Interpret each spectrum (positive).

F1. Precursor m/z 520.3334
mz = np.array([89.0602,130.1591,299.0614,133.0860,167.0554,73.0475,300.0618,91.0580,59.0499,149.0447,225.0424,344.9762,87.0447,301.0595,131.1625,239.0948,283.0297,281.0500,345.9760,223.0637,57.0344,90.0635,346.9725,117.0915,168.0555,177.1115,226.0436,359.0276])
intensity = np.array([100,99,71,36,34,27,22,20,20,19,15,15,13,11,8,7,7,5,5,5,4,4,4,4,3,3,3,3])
By mass alone: 130.1591 C8H20N+, 89.0602 C4H9O2+, 87.0447 C4H7O2+, 59.0499 C3H7O+. Often a marker: 89.0602 (polyethylene glycol unit); isomers are possible. RT 75.4 min.

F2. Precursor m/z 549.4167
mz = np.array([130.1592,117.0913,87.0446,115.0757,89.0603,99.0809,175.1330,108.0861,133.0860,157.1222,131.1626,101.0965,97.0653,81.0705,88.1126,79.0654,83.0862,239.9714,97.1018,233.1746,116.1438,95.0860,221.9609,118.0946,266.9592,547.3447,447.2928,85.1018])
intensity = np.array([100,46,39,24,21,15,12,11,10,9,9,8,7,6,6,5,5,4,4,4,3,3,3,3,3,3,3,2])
By mass alone: 130.1592 C8H20N+, 117.0913 C6H13O2+, 115.0757 C6H11O2+, 101.0965 C6H13O+, 99.0809 C6H11O+, 97.0653 C6H9O+, 89.0603 C4H9O2+, 88.1126 C5H14N+, 87.0446 C4H7O2+, 83.0862 C6H11+, 81.0705 C6H9+. Often a marker: 89.0603 (polyethylene glycol unit); isomers are possible. RT 75.7 min.

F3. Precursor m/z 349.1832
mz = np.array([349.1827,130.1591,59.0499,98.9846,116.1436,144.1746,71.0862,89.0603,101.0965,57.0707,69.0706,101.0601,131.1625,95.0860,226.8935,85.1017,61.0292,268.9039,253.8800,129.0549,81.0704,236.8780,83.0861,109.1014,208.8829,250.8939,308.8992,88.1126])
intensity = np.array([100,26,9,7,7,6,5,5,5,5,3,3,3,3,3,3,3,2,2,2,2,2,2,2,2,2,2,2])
By mass alone: 130.1591 C8H20N+, 129.0549 C6H9O3+, 116.1436 C7H18N+, 109.1014 C8H13+, 101.0965 C6H13O+, 101.0601 C5H9O2+, 95.0860 C7H11+, 89.0603 C4H9O2+, 88.1126 C5H14N+, 85.1017 C6H13+, 83.0861 C6H11+, 81.0704 C6H9+, 71.0862 C5H11+, 69.0706 C5H9+, 61.0292 C2H5O2+, 59.0499 C3H7O+, 57.0707 C4H9+. Often a marker: 89.0603 (polyethylene glycol unit); isomers are possible. RT 75.4 min.

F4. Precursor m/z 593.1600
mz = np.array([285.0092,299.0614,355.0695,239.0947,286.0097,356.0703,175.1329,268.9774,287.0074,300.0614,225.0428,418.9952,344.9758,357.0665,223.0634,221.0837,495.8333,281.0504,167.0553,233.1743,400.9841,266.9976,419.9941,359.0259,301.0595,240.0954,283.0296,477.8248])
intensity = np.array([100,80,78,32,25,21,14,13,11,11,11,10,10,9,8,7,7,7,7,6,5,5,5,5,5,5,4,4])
Reads as siloxane background ion. Estimated probability 0.95. RT 75.4 min.

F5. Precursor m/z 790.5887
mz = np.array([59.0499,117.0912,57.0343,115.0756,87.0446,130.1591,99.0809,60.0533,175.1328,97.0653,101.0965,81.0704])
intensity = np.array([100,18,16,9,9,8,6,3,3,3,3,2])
By mass alone: 130.1591 C8H20N+, 117.0912 C6H13O2+, 115.0756 C6H11O2+, 99.0809 C6H11O+, 87.0446 C4H7O2+, 59.0499 C3H7O+, 57.0343 C3H5O+. RT 75.6 min.

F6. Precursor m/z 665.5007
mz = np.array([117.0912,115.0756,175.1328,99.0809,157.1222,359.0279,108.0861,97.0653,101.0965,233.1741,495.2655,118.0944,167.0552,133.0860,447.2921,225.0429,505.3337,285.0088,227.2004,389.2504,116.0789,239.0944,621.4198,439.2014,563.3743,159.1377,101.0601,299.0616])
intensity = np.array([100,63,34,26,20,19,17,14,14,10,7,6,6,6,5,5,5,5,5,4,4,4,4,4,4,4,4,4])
By mass alone: 117.0912 C6H13O2+, 115.0756 C6H11O2+, 101.0965 C6H13O+, 99.0809 C6H11O+, 97.0653 C6H9O+. RT 75.4 min.

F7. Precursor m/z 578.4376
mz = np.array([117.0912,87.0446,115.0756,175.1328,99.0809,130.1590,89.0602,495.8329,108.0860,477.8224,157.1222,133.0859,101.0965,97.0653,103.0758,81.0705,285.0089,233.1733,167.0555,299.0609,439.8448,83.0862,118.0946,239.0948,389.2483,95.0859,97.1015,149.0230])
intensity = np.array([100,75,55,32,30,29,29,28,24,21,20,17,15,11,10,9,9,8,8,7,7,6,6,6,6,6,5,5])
By mass alone: 130.1590 C8H20N+, 117.0912 C6H13O2+, 115.0756 C6H11O2+, 103.0758 C5H11O2+, 101.0965 C6H13O+, 99.0809 C6H11O+, 97.1015 C7H13+, 97.0653 C6H9O+, 95.0859 C7H11+, 89.0602 C4H9O2+, 87.0446 C4H7O2+, 83.0862 C6H11+, 81.0705 C6H9+. Often a marker: 89.0602 (polyethylene glycol unit); isomers are possible. RT 75.3 min.

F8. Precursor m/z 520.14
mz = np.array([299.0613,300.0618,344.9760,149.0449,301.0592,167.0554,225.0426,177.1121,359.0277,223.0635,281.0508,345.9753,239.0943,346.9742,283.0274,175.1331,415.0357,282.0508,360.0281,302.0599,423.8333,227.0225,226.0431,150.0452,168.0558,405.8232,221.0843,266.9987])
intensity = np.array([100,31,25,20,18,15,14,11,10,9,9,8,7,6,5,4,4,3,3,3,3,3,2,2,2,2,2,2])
Reads as siloxane background ion. Estimated probability 0.95. RT 75.5 min.

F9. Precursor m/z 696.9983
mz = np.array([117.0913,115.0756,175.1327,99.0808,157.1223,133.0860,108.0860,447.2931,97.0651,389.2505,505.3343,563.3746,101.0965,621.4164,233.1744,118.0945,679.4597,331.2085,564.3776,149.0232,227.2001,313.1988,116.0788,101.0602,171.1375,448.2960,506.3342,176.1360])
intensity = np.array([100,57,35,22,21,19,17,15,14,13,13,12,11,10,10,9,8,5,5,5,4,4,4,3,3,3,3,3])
By mass alone: 117.0913 C6H13O2+, 115.0756 C6H11O2+, 101.0965 C6H13O+, 99.0808 C6H11O+, 97.0651 C6H9O+. RT 75.6 min.

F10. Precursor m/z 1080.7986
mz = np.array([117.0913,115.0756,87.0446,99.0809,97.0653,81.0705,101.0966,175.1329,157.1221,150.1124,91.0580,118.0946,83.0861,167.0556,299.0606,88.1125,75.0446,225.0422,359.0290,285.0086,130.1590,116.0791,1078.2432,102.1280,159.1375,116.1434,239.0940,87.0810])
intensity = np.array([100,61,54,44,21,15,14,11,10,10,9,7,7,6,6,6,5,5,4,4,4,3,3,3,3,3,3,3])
By mass alone: 117.0913 C6H13O2+, 115.0756 C6H11O2+, 101.0966 C6H13O+, 99.0809 C6H11O+, 97.0653 C6H9O+, 88.1125 C5H14N+, 87.0446 C4H7O2+, 83.0861 C6H11+, 81.0705 C6H9+. RT 75.5 min.

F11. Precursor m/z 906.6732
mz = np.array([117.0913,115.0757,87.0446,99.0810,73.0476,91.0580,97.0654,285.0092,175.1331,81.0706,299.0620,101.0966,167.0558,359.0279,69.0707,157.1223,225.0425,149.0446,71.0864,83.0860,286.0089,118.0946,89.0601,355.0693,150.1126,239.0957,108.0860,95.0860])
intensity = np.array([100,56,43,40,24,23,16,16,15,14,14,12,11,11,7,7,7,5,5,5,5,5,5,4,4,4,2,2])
By mass alone: 117.0913 C6H13O2+, 115.0757 C6H11O2+, 101.0966 C6H13O+, 99.0810 C6H11O+, 97.0654 C6H9O+, 87.0446 C4H7O2+, 81.0706 C6H9+, 69.0707 C5H9+. RT 75.5 min.

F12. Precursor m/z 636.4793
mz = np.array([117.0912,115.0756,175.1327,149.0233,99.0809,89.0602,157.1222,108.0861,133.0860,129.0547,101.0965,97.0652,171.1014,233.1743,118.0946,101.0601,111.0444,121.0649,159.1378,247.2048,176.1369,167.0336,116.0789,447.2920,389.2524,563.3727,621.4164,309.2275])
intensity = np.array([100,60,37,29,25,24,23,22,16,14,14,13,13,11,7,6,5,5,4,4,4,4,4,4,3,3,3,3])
By mass alone: 117.0912 C6H13O2+, 115.0756 C6H11O2+, 111.0444 C6H7O2+, 101.0965 C6H13O+, 101.0601 C5H9O2+, 99.0809 C6H11O+, 97.0652 C6H9O+, 89.0602 C4H9O2+. Often a marker: 89.0602 (polyethylene glycol unit); isomers are possible. RT 75.3 min.

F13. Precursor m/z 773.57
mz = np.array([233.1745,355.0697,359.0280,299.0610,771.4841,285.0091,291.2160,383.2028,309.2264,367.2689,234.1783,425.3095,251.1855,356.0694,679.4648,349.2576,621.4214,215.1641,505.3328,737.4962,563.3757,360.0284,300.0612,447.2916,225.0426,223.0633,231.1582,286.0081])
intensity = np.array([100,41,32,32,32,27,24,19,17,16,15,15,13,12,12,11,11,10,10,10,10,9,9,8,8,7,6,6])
Reads as siloxane background ion. Estimated probability 0.95. RT 75.5 min.

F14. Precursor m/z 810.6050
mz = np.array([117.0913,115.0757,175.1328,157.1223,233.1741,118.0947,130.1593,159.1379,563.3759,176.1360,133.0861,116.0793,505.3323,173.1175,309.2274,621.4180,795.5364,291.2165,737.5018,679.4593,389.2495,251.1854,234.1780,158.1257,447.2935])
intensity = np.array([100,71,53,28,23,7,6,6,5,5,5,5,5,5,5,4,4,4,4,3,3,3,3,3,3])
By mass alone: 130.1593 C8H20N+, 117.0913 C6H13O2+, 115.0757 C6H11O2+. RT 75.5 min.

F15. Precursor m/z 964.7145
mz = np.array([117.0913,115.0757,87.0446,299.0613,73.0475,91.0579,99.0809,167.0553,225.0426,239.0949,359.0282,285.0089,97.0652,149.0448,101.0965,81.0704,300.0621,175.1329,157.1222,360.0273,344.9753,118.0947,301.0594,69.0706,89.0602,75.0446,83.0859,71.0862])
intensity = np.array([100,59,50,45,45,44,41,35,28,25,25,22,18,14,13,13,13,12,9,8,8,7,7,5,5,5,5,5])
By mass alone: 117.0913 C6H13O2+, 115.0757 C6H11O2+, 101.0965 C6H13O+, 99.0809 C6H11O+, 97.0652 C6H9O+, 89.0602 C4H9O2+, 87.0446 C4H7O2+, 83.0859 C6H11+, 81.0704 C6H9+, 75.0446 C3H7O2+, 69.0706 C5H9+. RT 75.6 min.

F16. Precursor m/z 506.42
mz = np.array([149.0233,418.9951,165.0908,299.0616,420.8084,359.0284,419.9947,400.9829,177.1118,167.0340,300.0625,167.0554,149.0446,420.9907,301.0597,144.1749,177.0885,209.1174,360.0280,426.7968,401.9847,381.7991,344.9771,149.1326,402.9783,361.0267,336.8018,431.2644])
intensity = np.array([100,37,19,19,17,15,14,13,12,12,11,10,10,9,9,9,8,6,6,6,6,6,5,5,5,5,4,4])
By mass alone: 149.1326 C11H17+, 144.1749 C9H22N+. RT 75.3 min.

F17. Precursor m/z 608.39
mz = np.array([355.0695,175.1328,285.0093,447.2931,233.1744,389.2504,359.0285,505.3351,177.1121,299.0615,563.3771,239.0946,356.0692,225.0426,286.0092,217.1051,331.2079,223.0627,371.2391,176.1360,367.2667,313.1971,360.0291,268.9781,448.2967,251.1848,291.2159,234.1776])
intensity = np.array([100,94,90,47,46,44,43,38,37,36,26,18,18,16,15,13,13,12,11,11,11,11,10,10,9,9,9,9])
Reads as siloxane background ion. Estimated probability 0.95. RT 75.4 min.

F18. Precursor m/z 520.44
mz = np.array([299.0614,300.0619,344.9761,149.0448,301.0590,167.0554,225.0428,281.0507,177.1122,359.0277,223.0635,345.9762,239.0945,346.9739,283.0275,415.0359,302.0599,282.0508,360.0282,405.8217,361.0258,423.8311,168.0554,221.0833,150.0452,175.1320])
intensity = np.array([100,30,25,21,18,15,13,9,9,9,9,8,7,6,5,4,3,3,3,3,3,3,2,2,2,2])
Reads as siloxane background ion. Estimated probability 0.95. RT 75.5 min.

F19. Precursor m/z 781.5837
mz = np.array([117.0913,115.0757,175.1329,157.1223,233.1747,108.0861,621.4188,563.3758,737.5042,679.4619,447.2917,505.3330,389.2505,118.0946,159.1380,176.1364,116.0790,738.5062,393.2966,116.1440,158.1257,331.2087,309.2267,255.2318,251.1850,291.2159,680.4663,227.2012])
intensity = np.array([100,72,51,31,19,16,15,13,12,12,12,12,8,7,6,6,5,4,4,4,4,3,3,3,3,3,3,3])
By mass alone: 117.0913 C6H13O2+, 115.0757 C6H11O2+. RT 75.5 min.

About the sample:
Organism or sample type: Theonella swinhoei
Mass spectrometer: Q Exactive
Preparation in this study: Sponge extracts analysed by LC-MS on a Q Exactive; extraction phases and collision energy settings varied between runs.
Dataset: Theonella swinhoei (white chemotype)
